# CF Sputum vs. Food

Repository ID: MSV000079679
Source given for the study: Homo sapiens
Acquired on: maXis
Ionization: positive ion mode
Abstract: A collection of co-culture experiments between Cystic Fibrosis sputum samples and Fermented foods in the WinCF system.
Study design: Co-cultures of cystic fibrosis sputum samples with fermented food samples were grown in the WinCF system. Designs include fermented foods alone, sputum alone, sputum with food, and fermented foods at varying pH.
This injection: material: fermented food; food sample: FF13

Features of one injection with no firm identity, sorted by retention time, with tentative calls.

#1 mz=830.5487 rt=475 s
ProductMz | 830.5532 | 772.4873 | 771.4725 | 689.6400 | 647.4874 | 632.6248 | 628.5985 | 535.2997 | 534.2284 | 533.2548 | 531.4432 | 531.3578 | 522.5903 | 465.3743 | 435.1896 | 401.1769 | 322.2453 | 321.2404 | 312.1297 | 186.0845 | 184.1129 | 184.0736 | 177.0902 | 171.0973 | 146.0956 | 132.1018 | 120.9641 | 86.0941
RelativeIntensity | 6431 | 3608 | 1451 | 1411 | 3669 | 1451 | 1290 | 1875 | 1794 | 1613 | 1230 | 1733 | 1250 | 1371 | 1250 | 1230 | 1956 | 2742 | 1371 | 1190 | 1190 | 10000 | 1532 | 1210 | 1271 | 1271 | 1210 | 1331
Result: Best ion formula, uncertain: C42H82NNaO11P+. This ion alone may not settle the call.

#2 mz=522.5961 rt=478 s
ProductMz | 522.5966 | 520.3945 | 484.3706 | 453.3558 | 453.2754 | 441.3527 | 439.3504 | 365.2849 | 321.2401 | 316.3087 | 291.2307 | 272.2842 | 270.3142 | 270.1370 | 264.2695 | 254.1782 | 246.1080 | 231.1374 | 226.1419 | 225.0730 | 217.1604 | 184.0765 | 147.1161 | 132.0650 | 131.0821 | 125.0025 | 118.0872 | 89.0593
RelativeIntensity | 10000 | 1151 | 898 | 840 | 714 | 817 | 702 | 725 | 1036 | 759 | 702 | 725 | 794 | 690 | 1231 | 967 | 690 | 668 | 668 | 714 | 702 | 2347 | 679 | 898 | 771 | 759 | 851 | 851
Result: Fragments with one fitting formula: 132.0650 C5H10NO3+, 118.0872 C5H12NO2+, 89.0593 C4H9O2+.

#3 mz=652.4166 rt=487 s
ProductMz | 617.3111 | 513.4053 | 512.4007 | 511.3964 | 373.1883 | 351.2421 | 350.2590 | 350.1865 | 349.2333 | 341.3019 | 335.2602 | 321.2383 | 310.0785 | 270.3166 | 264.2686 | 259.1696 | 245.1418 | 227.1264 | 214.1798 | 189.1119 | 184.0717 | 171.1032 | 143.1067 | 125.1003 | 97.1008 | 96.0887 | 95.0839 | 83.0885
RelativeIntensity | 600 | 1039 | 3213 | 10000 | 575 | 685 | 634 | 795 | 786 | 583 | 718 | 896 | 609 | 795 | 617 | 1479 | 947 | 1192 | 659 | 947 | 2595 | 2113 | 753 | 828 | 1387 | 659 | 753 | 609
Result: Candidate ion formulas, none certain: C34H58N3O9+ (86% of fragment height). Losses from the precursor: C2H8NO4P to 511.3964. Fragments with one fitting formula: 97.1008 C7H13+.

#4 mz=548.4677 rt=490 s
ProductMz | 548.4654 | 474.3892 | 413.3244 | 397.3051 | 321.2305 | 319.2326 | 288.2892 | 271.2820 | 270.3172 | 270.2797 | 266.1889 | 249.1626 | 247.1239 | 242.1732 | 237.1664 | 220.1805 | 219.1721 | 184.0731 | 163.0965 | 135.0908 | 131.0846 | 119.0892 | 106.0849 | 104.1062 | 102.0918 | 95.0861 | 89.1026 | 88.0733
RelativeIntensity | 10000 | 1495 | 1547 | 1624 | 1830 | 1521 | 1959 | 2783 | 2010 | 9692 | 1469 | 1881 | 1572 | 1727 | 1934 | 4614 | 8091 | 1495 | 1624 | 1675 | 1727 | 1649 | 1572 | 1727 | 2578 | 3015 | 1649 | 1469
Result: Fragments with one fitting formula: 102.0918 C5H12NO+, 95.0861 C7H11+.

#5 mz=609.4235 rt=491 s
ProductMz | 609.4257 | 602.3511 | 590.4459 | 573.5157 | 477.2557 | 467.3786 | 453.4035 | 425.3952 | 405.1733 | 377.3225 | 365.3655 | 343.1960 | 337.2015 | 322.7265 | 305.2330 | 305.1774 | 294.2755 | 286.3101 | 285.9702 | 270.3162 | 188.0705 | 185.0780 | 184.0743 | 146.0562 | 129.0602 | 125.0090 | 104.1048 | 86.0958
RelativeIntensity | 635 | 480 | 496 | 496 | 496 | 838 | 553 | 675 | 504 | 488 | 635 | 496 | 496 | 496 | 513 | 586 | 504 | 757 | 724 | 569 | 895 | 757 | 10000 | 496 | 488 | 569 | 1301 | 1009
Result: Main product ions: 286.3101 C18H40NO+, 188.0705 C11H10NO2+, 86.0958 C5H12N+. Likely the lipid PC 22:1 (C30H58NO8P, [M+NH4]+).

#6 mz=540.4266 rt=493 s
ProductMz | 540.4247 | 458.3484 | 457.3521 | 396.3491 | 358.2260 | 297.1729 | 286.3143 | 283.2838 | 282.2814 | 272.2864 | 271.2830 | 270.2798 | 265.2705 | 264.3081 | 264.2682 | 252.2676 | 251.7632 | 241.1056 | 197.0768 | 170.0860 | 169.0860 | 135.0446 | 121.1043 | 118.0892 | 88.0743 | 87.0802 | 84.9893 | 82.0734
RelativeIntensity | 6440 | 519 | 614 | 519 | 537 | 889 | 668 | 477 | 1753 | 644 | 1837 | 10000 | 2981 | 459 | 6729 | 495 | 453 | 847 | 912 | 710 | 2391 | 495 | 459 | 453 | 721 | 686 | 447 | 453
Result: Best ion formula, uncertain: C31H58NO6+. A better scan would help confirm this.

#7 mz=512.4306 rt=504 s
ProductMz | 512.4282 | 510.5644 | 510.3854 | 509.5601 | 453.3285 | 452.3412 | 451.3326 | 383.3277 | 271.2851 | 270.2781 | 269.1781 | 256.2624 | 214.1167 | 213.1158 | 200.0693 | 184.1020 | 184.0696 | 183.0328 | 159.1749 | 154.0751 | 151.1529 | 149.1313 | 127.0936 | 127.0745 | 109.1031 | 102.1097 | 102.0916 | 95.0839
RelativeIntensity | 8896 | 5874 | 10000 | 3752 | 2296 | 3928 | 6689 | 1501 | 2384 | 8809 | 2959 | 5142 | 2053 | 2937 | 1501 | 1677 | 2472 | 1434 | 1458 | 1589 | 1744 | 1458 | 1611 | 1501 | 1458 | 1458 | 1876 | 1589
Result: Fragments with one fitting formula: 159.1749 C10H23O+, 102.0916 C5H12NO+.

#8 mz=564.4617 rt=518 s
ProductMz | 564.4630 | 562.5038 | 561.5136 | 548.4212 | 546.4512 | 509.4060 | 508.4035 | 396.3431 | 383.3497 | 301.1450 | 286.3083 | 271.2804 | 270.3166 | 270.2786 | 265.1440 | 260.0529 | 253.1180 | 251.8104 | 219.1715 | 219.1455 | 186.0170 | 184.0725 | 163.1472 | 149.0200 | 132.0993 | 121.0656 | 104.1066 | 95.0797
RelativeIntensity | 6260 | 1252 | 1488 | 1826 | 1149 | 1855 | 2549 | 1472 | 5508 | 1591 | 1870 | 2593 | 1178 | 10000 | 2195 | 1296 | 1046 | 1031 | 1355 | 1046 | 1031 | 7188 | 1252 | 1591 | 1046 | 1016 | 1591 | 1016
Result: Losses from the precursor: H2O to 546.4512. Fragments with one fitting formula: 121.0656 C8H9O+, 104.1066 C5H14NO+.

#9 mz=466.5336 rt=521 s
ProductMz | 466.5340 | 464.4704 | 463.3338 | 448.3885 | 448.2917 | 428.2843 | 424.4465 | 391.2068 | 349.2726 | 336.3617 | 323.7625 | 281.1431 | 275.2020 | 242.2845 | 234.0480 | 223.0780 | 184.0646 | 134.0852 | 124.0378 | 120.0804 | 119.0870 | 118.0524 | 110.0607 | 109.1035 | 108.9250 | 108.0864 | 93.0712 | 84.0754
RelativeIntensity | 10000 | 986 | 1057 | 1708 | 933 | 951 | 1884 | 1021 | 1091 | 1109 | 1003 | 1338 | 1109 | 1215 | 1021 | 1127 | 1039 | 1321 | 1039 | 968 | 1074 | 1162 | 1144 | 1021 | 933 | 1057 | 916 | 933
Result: Best ion formula, uncertain: C32H68N+. Some main peaks are unassigned, so the spectrum may be mixed.

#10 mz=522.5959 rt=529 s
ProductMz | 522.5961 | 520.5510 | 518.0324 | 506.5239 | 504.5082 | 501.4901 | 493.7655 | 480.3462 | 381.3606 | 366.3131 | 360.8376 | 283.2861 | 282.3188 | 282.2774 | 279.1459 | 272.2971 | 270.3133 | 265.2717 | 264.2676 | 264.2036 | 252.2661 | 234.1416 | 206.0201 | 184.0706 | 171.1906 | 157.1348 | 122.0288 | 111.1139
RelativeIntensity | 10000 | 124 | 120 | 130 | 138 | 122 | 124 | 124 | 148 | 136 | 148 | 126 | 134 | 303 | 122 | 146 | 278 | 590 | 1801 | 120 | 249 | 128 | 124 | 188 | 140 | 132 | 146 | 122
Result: Best ion formula, uncertain: C36H76N+. A better scan would help confirm this.

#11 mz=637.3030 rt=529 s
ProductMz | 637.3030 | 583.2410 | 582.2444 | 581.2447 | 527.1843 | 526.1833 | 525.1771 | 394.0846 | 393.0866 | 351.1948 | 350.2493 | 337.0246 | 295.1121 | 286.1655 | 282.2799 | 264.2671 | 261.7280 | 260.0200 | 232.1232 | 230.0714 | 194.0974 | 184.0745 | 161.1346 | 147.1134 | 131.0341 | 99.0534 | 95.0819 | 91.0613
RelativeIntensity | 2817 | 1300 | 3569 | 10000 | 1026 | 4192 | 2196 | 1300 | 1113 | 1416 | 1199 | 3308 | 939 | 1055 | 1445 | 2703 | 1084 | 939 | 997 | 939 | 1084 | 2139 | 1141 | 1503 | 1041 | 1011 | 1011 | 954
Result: No annotation.

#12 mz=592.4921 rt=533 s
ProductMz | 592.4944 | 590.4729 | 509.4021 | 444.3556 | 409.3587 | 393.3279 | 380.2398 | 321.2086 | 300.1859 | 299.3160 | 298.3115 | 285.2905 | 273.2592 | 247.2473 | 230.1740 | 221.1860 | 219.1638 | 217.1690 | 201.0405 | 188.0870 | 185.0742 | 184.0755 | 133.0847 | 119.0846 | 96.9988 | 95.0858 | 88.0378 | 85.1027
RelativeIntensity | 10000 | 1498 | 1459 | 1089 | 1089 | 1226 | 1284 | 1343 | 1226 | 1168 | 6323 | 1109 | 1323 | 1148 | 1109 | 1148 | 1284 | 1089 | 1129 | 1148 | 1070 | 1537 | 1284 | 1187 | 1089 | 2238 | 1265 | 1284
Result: Best ion formula, uncertain: C36H66NO5+. A better scan would help confirm this.

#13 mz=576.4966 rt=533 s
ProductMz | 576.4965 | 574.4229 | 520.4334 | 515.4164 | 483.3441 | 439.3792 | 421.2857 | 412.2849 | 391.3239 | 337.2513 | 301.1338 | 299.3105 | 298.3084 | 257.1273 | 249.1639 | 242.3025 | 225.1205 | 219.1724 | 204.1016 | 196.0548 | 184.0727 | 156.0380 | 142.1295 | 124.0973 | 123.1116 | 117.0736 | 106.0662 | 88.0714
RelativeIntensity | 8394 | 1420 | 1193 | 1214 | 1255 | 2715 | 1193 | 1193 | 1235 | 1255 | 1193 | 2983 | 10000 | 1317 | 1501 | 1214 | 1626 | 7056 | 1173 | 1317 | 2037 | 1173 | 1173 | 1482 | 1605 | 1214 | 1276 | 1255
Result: Best ion formula, uncertain: C36H66NO4+. A better scan would help confirm this.

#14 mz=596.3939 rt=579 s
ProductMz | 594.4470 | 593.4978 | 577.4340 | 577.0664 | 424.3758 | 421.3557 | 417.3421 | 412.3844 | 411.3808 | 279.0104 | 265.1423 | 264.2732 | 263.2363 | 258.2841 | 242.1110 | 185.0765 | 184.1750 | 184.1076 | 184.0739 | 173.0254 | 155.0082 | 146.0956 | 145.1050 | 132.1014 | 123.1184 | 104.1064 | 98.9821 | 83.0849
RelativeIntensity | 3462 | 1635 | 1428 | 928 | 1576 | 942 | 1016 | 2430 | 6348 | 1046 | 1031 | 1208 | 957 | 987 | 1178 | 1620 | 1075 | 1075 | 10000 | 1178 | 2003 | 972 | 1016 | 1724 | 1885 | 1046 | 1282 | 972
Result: Best ion formula, uncertain: C29H59NO9P+. A better scan would help confirm this.

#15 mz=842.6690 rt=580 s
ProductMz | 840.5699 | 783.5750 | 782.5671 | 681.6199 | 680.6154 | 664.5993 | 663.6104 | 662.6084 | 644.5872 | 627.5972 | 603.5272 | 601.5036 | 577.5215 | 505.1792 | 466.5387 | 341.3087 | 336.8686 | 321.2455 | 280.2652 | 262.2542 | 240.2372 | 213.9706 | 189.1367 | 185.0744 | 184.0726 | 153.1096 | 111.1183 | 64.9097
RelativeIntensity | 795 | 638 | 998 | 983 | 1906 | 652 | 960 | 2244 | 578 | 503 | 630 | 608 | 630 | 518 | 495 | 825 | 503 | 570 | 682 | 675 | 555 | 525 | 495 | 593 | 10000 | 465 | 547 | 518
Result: Losses from the precursor: C6H10O5 to 680.6154, C6H12O6 to 662.6084.

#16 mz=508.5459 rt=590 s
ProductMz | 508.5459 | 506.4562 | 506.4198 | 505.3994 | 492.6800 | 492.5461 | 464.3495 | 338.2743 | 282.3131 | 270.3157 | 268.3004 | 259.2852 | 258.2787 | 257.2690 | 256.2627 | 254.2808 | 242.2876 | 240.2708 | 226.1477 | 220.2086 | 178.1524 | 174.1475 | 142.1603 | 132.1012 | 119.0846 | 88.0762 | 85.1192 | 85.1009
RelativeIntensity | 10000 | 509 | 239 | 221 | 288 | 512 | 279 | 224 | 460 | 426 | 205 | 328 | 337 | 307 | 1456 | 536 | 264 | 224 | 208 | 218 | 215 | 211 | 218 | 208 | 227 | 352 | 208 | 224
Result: Main product ions: 270.3157 C18H40N+, 256.2627 C16H34NO+, 88.0762 C4H10NO+. Best ion formula, uncertain: C34H70NO+.

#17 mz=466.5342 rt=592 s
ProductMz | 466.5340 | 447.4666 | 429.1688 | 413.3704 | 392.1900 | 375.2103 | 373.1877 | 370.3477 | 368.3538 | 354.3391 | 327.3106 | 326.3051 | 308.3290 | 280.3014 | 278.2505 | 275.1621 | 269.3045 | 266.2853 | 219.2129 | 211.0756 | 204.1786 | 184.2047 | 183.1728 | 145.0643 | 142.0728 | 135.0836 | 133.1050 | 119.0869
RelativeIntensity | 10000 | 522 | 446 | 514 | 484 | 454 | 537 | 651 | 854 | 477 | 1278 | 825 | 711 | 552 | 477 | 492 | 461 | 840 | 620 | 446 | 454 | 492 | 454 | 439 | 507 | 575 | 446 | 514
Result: Best ion formula, uncertain: C32H68N+. A better scan would help confirm this.

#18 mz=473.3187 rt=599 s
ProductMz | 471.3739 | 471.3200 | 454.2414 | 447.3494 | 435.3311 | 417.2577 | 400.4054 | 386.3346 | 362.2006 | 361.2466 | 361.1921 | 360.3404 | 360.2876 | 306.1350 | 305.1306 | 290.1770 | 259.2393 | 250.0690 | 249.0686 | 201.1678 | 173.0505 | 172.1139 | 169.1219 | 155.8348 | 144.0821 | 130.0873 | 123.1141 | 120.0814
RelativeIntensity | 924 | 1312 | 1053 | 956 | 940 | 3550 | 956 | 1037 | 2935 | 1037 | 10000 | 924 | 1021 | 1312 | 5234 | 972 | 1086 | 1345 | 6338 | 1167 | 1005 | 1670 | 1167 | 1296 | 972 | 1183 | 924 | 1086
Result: Losses from the precursor: C4H8 to 417.2577. Fragments with one fitting formula: 120.0814 C8H10N+.

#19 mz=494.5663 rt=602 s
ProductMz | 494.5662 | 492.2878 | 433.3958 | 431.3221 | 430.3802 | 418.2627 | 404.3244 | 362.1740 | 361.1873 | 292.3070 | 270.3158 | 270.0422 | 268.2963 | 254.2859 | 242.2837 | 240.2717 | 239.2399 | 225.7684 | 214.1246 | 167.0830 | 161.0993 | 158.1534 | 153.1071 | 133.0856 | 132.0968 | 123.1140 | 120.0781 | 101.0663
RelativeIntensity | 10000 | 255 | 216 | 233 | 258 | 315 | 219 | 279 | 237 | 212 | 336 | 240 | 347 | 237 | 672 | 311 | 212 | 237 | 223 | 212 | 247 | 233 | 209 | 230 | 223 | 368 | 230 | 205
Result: Fragments: 270.3158 C18H40N+, 254.2859 C17H36N+, 242.2837 C16H36N+. Best ion formula, uncertain: C34H72N+.
